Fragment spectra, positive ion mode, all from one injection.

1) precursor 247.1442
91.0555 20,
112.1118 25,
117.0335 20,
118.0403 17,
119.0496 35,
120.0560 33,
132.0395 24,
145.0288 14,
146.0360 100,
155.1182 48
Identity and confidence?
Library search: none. Tentative formulas, best first: C14H19N2O2+ 0.56. Assuming C14H19N2O2+: fragments: 155.1182 C8H15N2O+, 145.0288 C9H5O2+, 119.0496 C8H7O+, 117.0335 C8H5O+, 112.1118 C7H14N+. It comes off at 3.5 min.

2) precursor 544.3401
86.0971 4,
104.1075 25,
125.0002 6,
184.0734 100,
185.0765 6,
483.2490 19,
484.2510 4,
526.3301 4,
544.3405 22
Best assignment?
Likely the lipid LPC 20:4 (C28H50NO7P, [M+H]+). (p = 0.73). It comes off at 6.8 min.
Assigned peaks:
- m/z 544.3405 C28H51NO7P+ (precursor)
- m/z 526.3301 C28H49NO6P+ loss of H2O
- m/z 184.0734 C5H15NO4P+
- m/z 125.0002 C2H6O4P+
- m/z 104.1075 C5H14NO+
- m/z 86.0971 C5H12N+

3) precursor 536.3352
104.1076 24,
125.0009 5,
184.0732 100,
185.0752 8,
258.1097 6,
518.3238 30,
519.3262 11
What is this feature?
Likely formula C26H50NO8P ([M+H]+, ion C26H51NO8P+). (p = 0.81). It comes off at 5.8 min.
Assigned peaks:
- m/z 518.3238 C26H49NO7P+ loss of H2O
- m/z 258.1097 C8H21NO6P+
- m/z 184.0732 C5H15NO4P+
- m/z 125.0009 C2H6O4P+
- m/z 104.1076 C5H14NO+

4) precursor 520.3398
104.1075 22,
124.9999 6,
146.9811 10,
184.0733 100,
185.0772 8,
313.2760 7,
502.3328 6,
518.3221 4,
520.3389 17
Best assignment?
A weak lead: LPC 18:2, C26H50NO7P, [M+H]+. (p = 0.54). It comes off at 7.0 min.
Assigned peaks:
- m/z 520.3389 C26H51NO7P+ (precursor)
- m/z 184.0733 C5H15NO4P+
- m/z 124.9999 C2H6O4P+
- m/z 104.1075 C5H14NO+

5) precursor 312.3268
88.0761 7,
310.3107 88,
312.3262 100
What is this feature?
Composition C20H42NO+; not identified further. It comes off at 9.4 min.

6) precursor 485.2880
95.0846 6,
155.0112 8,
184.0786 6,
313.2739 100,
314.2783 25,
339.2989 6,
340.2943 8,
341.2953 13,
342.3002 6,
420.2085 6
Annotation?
A weak lead: LPG 16:0, C22H45O9P, [M+H]+. This scan alone may not settle the call. (p = 0.66). It comes off at 7.1 min.
Assigned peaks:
- m/z 313.2739 C19H37O3+ loss of C3H9O6P
- m/z 155.0112 C3H8O5P+

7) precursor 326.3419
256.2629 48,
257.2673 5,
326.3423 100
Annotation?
Composition C21H44NO+; not identified further. It comes off at 9.5 min.

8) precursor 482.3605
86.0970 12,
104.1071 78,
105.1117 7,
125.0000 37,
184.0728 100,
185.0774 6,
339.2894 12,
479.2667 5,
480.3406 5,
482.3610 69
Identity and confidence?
Likely the lipid LPC O-16:0 (C24H52NO6P, [M+H]+). (p = 0.75). It comes off at 7.2 min.
Assigned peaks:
- m/z 482.3610 C24H53NO6P+ (precursor)
- m/z 339.2894 C21H39O3+ loss of C3H14NO3P
- m/z 184.0728 C5H15NO4P+
- m/z 125.0000 C2H6O4P+
- m/z 104.1071 C5H14NO+
- m/z 86.0970 C5H12N+

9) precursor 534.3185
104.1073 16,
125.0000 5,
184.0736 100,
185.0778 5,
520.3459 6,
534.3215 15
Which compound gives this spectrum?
Ion formula probably C26H49NO8P+. Class: Glycerophospholipids. (p = 0.58). It comes off at 6.0 min.
Assigned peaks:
- m/z 534.3215 C26H49NO8P+ (precursor)
- m/z 184.0736 C5H15NO4P+
- m/z 125.0000 C2H6O4P+
- m/z 104.1073 C5H14NO+

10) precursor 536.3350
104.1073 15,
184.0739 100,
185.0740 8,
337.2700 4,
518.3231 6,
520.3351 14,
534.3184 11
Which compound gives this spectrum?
A weak lead: LPC 18:2;O, C26H50NO8P, [M+H]+. (p = 0.91). It comes off at 5.9 min.
Assigned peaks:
- m/z 184.0739 C5H15NO4P+
- m/z 104.1073 C5H14NO+

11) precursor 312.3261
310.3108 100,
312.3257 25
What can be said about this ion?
Composition C20H42NO+; not identified further. It comes off at 9.4 min.

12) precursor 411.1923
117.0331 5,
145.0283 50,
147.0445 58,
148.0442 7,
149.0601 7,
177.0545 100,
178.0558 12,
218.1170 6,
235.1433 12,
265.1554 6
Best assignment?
Likely COc1cc(C=CC(=O)NCCCCNC(=O)C=Cc2ccc(O)cc2)ccc1O (C23H26N2O5, [M+H]+). Class: Cinnamic acids and derivatives. (p = 0.72). It comes off at 4.4 min.
Chance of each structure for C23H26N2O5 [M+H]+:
- COc1cc(C=CC(=O)NCCCCNC(=O)C=Cc2ccc(O)cc2)ccc1O: 72%
- Coumaroyl feruloylputrescine, COc1cc(C=CC(=O)N(CCCCN)C(=O)C=Cc2ccc(O)cc2)ccc1O: 4%
- not listed: 24%
Assigned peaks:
- m/z 265.1554 C14H21N2O3+ loss of C9H6O2
- m/z 218.1170 C13H16NO2+ loss of C10H11NO3
- m/z 177.0545 C10H9O3+ feruloyl acylium
- m/z 149.0601 C9H9O2+
- m/z 147.0445 C9H7O2+ coumaroyl acylium
- m/z 145.0283 C9H5O2+
- m/z 117.0331 C8H5O+

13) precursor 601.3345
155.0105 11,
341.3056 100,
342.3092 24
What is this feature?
Likely the lipid LPI 18:0 (C27H53O12P, [M+H]+). (p = 0.78). It comes off at 7.4 min.
Assigned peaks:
- m/z 341.3056 C21H41O3+
- m/z 155.0105 C3H8O5P+

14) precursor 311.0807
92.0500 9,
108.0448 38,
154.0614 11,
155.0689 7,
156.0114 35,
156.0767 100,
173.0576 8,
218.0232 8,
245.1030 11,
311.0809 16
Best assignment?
Likely Sulfadimethoxine, COc1cc(NS(=O)(=O)c2ccc(N)cc2)nc(OC)n1 (C12H14N4O4S, [M+H]+). Class: Benzene and substituted derivatives. (p = 0.79). It comes off at 4.4 min.
Chance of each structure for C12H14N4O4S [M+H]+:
- Sulfadimethoxine, COc1cc(NS(=O)(=O)c2ccc(N)cc2)nc(OC)n1: 79%
- sulphamoprine, COc1cc(OC)nc(NS(=O)(=O)c2ccc(N)cc2)n1: 9%
- Sulfadoxine, COc1ncnc(NS(=O)(=O)c2ccc(N)cc2)c1OC: 5%
- not listed: 7%
Assigned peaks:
- m/z 311.0809 C12H15N4O4S+ (precursor)
- m/z 245.1030 C12H13N4O2+ loss of H2O2S
- m/z 218.0232 C6H8N3O4S+ loss of C6H7N
- m/z 156.0767 C6H10N3O2+ loss of C6H5NO2S
- m/z 156.0114 C6H6NO2S+ loss of C6H9N3O2
- m/z 154.0614 C6H8N3O2+ loss of C6H7NO2S
- m/z 108.0448 C6H6NO+
- m/z 92.0500 C6H6N+

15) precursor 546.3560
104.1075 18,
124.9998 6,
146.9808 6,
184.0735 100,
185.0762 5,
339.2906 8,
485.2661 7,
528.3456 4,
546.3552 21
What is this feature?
Likely the lipid LPC 20:3 (C28H52NO7P, [M+H]+). (p = 0.73). It comes off at 7.1 min.
Assigned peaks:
- m/z 546.3552 C28H53NO7P+ (precursor)
- m/z 528.3456 C28H51NO6P+ loss of H2O
- m/z 339.2906 C21H39O3+
- m/z 184.0735 C5H15NO4P+
- m/z 124.9998 C2H6O4P+
- m/z 104.1075 C5H14NO+

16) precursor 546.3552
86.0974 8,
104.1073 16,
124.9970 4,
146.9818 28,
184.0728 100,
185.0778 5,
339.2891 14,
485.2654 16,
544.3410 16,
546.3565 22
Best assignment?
Likely the lipid LPC 20:3 (C28H52NO7P, [M+H]+). (p = 0.71). It comes off at 7.1 min.
Assigned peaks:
- m/z 546.3565 C28H53NO7P+ (precursor)
- m/z 339.2891 C21H39O3+
- m/z 184.0728 C5H15NO4P+
- m/z 104.1073 C5H14NO+
- m/z 86.0974 C5H12N+

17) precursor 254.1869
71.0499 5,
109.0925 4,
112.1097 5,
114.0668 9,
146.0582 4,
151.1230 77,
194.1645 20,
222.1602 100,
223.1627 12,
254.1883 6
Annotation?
Likely formula C13H23N3O2 ([M+H]+, ion C13H24N3O2+). (p = 0.78). It comes off at 4.2 min.
Assigned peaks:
- m/z 254.1883 C13H24N3O2+ (precursor)
- m/z 222.1602 C12H20N3O+ loss of CH4O
- m/z 151.1230 C9H15N2+ loss of C4H9NO2
- m/z 114.0668 C4H8N3O+ loss of C9H16O
- m/z 71.0499 C4H7O+ loss of C9H17N3O

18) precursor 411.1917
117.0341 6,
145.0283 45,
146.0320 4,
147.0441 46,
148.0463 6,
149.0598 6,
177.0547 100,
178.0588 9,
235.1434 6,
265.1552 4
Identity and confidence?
Likely COc1cc(C=CC(=O)NCCCCNC(=O)C=Cc2ccc(O)cc2)ccc1O (C23H26N2O5, [M+H]+). Class: Cinnamic acids and derivatives. (p = 0.72). It comes off at 4.5 min.
Chance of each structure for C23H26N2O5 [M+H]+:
- COc1cc(C=CC(=O)NCCCCNC(=O)C=Cc2ccc(O)cc2)ccc1O: 72%
- Coumaroyl feruloylputrescine, COc1cc(C=CC(=O)N(CCCCN)C(=O)C=Cc2ccc(O)cc2)ccc1O: 4%
- not listed: 24%
Assigned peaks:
- m/z 265.1552 C14H21N2O3+ loss of C9H6O2
- m/z 177.0547 C10H9O3+ feruloyl acylium
- m/z 149.0598 C9H9O2+
- m/z 147.0441 C9H7O2+ coumaroyl acylium
- m/z 145.0283 C9H5O2+
- m/z 117.0341 C8H5O+

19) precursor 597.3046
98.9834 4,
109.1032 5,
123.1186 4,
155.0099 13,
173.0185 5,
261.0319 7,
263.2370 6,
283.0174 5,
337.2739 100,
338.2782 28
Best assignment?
A weak lead: LPI 18:2, C27H49O12P, [M+H]+. (p = 0.66). It comes off at 6.6 min.
Assigned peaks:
- m/z 337.2739 C21H37O3+
- m/z 263.2370 C18H31O+
- m/z 261.0319 C13H10O4P+
- m/z 155.0099 C3H8O5P+
- m/z 98.9834 H4O4P+

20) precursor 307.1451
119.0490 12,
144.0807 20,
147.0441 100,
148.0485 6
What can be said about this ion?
[M+H]+ of C19H18N2O2; best candidate, uncertain: O=C(C=Cc1ccc(O)cc1)NCCc1c[nH]c2ccccc12. Class: Indoles and derivatives. (p = 0.57). It comes off at 5.1 min.
Chance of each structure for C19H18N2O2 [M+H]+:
- O=C(C=Cc1ccc(O)cc1)NCCc1c[nH]c2ccccc12: 57%
- O=C(C=Cc1ccc(O)cc1)NCCc1cc2ccccc2[nH]1: 3%
- not listed: 40%
Assigned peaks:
- m/z 147.0441 C9H7O2+ loss of C10H12N2
- m/z 144.0807 C10H10N+ loss of C9H9NO2
- m/z 119.0490 C8H7O+ loss of C11H12N2O

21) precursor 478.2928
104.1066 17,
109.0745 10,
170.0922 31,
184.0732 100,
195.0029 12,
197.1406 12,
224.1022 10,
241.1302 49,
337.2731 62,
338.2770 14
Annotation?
Composition C23H45NO7P+; not identified further. It comes off at 6.7 min.

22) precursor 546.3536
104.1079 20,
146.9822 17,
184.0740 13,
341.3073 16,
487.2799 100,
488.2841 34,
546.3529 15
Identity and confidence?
A weak lead: LPC 18:0, C26H54NO7P, [M+Na]+. (p = 0.54). It comes off at 7.7 min.
Assigned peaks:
- m/z 546.3529 C26H54NNaO7P+ (precursor)
- m/z 487.2799 C23H45NaO7P+ loss of C3H9N
- m/z 341.3073 C24H39N+•
- m/z 146.9822 C2H5NaO4P+
- m/z 104.1079 C5H14NO+

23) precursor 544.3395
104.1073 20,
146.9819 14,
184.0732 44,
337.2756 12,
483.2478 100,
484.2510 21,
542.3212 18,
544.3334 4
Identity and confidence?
Composition C28H51NO7P+; not identified further. Much of the strong signal is not assigned to this ion. It comes off at 6.8 min.

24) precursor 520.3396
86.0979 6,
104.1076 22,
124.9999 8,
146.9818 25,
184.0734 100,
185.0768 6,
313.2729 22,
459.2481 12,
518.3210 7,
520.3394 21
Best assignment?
A weak lead: LPC 18:2, C26H50NO7P, [M+H]+. (p = 0.54). It comes off at 6.9 min.
Assigned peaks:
- m/z 520.3394 C26H51NO7P+ (precursor)
- m/z 184.0734 C5H15NO4P+
- m/z 124.9999 C2H6O4P+
- m/z 104.1076 C5H14NO+

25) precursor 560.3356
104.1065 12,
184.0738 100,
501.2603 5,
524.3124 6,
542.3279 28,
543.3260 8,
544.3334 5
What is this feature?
Likely formula C28H50NO8P ([M+H]+, ion C28H51NO8P+). Class: Glycerophospholipids. (p = 0.98). It comes off at 6.0 min.
Assigned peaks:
- m/z 501.2603 C25H42O8P+ loss of C3H9N
- m/z 184.0738 C5H15NO4P+
- m/z 104.1065 C5H14NO+

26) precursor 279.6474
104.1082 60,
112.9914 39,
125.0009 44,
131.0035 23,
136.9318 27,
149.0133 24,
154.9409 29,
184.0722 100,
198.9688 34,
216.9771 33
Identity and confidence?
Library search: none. Formula: undetermined. It comes off at 6.8 min.

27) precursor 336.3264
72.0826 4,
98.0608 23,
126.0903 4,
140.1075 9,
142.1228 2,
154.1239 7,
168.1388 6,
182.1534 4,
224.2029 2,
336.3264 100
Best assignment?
A weak lead: FA 18:1 amide of pyrrolidine, C22H41NO, [M+H]+. (p = 0.55). It comes off at 9.5 min.
Assigned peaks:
- m/z 336.3264 C22H42NO+ (precursor)
- m/z 182.1534 C11H20NO+ loss of C11H22
- m/z 168.1388 C10H18NO+ loss of C12H24
- m/z 154.1239 C9H16NO+ loss of C13H26
- m/z 142.1228 C8H16NO+ loss of C14H26
- m/z 140.1075 C8H14NO+ loss of C14H28
- m/z 98.0608 C5H8NO+

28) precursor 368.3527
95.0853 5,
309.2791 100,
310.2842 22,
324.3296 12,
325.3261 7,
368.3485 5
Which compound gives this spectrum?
Likely formula C23H46NO2 ([M]+, ion C23H46NO2+). (p = 0.82). It comes off at 7.9 min.
Assigned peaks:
- m/z 309.2791 C20H37O2+ loss of C3H9N
- m/z 95.0853 C7H11+

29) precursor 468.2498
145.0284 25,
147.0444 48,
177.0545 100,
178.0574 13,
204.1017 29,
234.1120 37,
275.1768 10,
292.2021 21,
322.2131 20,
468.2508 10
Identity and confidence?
Tentatively COc1cc(C=CC(=O)NCCCCN(CCCN)C(=O)C=Cc2ccc(O)cc2)ccc1O or a related isomer (C26H33N3O5, [M+H]+). Class: Cinnamic acids and derivatives. (p = 0.53). It comes off at 3.9 min.
Chance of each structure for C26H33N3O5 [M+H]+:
- COc1cc(C=CC(=O)NCCCCN(CCCN)C(=O)C=Cc2ccc(O)cc2)ccc1O: 12%
- COc1cc(C=CC(=O)NCCCCNCCCNC(=O)C=Cc2ccc(O)cc2)ccc1O: 11%
- COc1cc(C=CC(=O)N(CCCCN)CCCNC(=O)C=Cc2ccc(O)cc2)ccc1O: 10%
- COc1cc(C=CC(=O)NCCCNCCCCNC(=O)C=Cc2ccc(O)cc2)ccc1O: 5%
- not listed: 62%
Assigned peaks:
- m/z 468.2508 C26H34N3O5+ (precursor)
- m/z 322.2131 C17H28N3O3+ loss of C9H6O2
- m/z 292.2021 C16H26N3O2+ loss of C10H8O3
- m/z 275.1768 C16H23N2O2+ loss of C10H11NO3
- m/z 234.1120 C13H16NO3+
- m/z 204.1017 C12H14NO2+
- m/z 177.0545 C10H9O3+
- m/z 147.0444 C9H7O2+
- m/z 145.0284 C9H5O2+

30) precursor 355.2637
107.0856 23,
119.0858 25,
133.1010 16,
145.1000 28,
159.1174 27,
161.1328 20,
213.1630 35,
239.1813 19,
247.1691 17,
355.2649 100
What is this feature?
Composition C24H35O2+; not identified further. (p = 0.99). It comes off at 5.7 min.
Assigned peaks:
- m/z 355.2649 C24H35O2+ (precursor)
- m/z 247.1691 C16H23O2+ loss of C8H12
- m/z 161.1328 C12H17+ loss of C12H18O2
- m/z 159.1174 C12H15+ loss of C12H20O2
- m/z 133.1010 C10H13+
- m/z 119.0858 C9H11+
- m/z 107.0856 C8H11+

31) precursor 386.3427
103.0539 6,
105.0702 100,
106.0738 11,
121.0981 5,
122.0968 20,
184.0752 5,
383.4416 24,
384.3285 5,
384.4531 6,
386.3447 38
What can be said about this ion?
A weak lead: FA 18:1 amide of phenethylamine, C26H43NO, [M+H]+. (p = 0.64). It comes off at 9.5 min.
Assigned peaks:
- m/z 386.3447 C26H44NO+ (precursor)
- m/z 122.0968 C8H12N+
- m/z 105.0702 C8H9+
- m/z 103.0539 C8H7+

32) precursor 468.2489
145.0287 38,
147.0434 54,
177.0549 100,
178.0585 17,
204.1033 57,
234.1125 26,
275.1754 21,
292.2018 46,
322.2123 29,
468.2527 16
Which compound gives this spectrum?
Tentatively COc1cc(C=CC(=O)NCCCCN(CCCN)C(=O)C=Cc2ccc(O)cc2)ccc1O or a related isomer (C26H33N3O5, [M+H]+). (p = 0.53). It comes off at 3.8 min.
Chance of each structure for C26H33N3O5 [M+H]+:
- COc1cc(C=CC(=O)NCCCCN(CCCN)C(=O)C=Cc2ccc(O)cc2)ccc1O: 12%
- COc1cc(C=CC(=O)NCCCCNCCCNC(=O)C=Cc2ccc(O)cc2)ccc1O: 11%
- COc1cc(C=CC(=O)N(CCCCN)CCCNC(=O)C=Cc2ccc(O)cc2)ccc1O: 10%
- COc1cc(C=CC(=O)NCCCNCCCCNC(=O)C=Cc2ccc(O)cc2)ccc1O: 5%
- not listed: 62%
Assigned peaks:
- m/z 468.2527 C26H34N3O5+ (precursor)
- m/z 322.2123 C17H28N3O3+ loss of C9H6O2
- m/z 292.2018 C16H26N3O2+ loss of C10H8O3
- m/z 275.1754 C16H23N2O2+ loss of C10H11NO3
- m/z 234.1125 C13H16NO3+
- m/z 204.1033 C12H14NO2+
- m/z 177.0549 C10H9O3+
- m/z 145.0287 C9H5O2+

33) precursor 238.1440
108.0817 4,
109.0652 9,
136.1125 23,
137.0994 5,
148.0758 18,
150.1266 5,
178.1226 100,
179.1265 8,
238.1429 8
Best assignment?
Likely formula C13H19NO3 ([M+H]+, ion C13H20NO3+). (p = 0.86). It comes off at 5.4 min.
Assigned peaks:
- m/z 238.1429 C13H20NO3+ (precursor)
- m/z 178.1226 C11H16NO+ loss of C2H4O2
- m/z 148.0758 C9H10NO+ loss of C4H10O2
- m/z 136.1125 C9H14N+ loss of C4H6O3
- m/z 109.0652 C7H9O+ loss of C6H11NO2
- m/z 108.0817 C7H10N+ loss of C6H10O3

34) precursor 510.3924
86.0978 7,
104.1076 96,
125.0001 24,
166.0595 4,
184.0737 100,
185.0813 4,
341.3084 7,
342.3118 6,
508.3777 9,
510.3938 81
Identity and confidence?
Likely the lipid LPC O-18:0 (C26H56NO6P, [M+H]+). (p = 0.77). It comes off at 7.9 min.
Assigned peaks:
- m/z 510.3938 C26H57NO6P+ (precursor)
- m/z 184.0737 C5H15NO4P+
- m/z 125.0001 C2H6O4P+
- m/z 104.1076 C5H14NO+

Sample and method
Source given for the study: food metagenome
Acquired on: maXis
Food description: 42badult
Method: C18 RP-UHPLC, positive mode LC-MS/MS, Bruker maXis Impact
Material: Grain_mixtures_zoo_foods_corn_base
Extract: ethanol
Project: GFOP - Food - Plate22 grain complex
Keywords: Global FoodOmics, GFOP, grain, complex, metabolome, microbiome
